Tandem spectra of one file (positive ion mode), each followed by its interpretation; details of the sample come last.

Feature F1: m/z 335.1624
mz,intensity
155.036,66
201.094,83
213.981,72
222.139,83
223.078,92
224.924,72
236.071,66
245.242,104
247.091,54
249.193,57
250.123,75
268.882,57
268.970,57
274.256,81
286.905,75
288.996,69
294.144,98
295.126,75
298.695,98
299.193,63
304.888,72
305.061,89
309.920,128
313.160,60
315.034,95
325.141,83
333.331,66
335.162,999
Ion formula C20H24NaO3+; adduct and structure open. Another ion of the same compound would help confirm this. Eluted at 514 s.

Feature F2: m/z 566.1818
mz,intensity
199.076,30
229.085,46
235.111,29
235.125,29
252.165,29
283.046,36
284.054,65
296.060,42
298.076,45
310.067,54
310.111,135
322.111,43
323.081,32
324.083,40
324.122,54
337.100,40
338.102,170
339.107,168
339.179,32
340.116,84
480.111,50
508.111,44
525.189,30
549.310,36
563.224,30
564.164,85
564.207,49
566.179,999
Ion formula C33H28NO8+; adduct and structure open. A better scan would help confirm this. Eluted at 486 s.

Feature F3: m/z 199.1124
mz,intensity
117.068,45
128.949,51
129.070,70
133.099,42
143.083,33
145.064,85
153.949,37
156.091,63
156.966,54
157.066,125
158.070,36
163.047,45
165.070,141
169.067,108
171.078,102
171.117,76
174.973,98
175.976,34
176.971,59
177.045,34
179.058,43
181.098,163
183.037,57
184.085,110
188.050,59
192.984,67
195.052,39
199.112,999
Ion formula C14H15O+; adduct and structure open. Eluted at 521 s.

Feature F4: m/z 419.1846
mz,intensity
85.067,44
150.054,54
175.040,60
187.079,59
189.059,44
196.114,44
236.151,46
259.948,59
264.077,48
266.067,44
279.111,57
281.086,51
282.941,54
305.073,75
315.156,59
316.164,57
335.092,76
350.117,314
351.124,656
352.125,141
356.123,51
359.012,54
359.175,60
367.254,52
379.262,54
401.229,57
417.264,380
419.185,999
Ion formula C24H28NaO5+; adduct and structure open. A better scan would help confirm this. Eluted at 487 s.

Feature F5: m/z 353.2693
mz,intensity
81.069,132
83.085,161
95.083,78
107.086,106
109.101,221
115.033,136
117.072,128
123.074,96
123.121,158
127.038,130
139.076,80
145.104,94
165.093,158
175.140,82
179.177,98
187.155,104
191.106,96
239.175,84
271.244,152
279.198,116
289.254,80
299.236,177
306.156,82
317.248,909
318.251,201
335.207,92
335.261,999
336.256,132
Best ion formula, uncertain: C21H37O4+. Eluted at 519 s.

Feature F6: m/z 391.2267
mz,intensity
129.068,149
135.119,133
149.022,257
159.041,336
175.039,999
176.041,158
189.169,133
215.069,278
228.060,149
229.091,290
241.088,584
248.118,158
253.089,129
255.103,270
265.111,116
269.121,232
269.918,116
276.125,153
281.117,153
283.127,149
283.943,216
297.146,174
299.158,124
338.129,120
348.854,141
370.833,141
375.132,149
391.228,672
Best ion formula, uncertain: C26H31O3+. A better scan would help confirm this. Some main peaks are unassigned, so the spectrum may be mixed. Eluted at 504 s.

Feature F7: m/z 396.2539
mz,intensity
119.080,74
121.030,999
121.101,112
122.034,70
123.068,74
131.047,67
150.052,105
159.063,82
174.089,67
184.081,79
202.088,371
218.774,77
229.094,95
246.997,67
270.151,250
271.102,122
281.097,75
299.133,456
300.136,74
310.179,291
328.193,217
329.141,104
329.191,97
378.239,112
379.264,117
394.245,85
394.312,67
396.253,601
Best ion formula, uncertain: C25H34NO3+. A better scan would help confirm this. Eluted at 487 s.

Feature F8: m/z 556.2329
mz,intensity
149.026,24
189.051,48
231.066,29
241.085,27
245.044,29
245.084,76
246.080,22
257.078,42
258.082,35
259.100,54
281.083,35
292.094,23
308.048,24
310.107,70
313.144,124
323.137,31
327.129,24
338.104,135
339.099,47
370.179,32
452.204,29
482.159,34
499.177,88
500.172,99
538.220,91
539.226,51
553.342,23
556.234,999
Tentative formulas, best first: C25H38N3O9S+ 0.13. Eluted at 489 s.

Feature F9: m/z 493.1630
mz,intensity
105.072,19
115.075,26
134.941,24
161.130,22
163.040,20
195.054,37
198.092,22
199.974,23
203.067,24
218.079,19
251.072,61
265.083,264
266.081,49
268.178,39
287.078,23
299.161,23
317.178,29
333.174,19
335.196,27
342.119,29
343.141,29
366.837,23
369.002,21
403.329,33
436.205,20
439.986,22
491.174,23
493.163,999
Best ion formula, uncertain: C29H26NaO6+. A better scan would help confirm this. Eluted at 488 s.

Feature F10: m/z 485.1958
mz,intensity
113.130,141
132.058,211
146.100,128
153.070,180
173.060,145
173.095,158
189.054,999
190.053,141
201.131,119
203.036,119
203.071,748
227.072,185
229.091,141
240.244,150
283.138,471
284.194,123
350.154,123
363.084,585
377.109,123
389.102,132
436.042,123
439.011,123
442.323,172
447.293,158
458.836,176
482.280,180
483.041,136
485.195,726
Best ion formula, uncertain: C30H29O6+. A better scan would help confirm this. Eluted at 507 s.

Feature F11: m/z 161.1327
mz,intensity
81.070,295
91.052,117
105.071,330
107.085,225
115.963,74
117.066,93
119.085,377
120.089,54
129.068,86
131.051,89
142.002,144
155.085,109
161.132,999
Ion formula C12H17+; adduct and structure open. A better scan would help confirm this. Eluted at 518 s.

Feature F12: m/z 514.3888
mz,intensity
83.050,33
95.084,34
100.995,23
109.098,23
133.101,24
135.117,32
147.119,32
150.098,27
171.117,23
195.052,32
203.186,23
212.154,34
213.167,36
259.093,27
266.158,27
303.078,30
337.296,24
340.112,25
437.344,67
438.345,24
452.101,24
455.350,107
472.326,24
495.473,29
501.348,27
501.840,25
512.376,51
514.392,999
Best ion formula, uncertain: C32H52NO4+. A better scan would help confirm this. Eluted at 494 s.

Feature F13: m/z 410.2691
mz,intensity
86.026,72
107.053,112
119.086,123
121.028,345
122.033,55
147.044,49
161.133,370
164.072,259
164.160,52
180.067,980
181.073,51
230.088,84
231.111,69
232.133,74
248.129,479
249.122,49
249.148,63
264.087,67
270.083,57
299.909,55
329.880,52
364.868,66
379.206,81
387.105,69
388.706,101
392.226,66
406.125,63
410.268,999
Small ions: 161.133 C12H17+, 119.086 C9H11+. Eluted at 492 s.

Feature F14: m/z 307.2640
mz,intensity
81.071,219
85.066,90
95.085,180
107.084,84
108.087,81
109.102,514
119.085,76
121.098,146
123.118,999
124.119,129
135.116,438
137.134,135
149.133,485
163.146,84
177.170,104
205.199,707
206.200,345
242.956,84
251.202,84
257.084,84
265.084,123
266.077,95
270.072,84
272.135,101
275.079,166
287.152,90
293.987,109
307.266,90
Best ion formula, uncertain: C20H35O2+. A better scan would help confirm this. Eluted at 508 s.

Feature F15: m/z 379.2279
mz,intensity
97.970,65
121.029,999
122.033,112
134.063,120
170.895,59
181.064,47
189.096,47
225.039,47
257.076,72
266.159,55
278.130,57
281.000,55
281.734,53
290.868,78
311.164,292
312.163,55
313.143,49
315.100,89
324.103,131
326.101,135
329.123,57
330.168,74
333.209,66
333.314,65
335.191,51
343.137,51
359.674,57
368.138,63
Best ion formula, uncertain: C25H31O3+. Eluted at 498 s.
Fragment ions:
121.029 C7H5O2+
181.064 C13H9O+ loss of C12H22O2
311.164 C20H23O3+ loss of C5H8

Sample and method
Sample origin: Citrus sinensis
Mass spectrometer: maXis 4G
Preparation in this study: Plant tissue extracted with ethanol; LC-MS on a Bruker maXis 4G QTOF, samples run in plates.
Sample metadata: material: Roots; strain: Hamlin; genotype: rootstock: Swingle; hlb disease rating: 3
Data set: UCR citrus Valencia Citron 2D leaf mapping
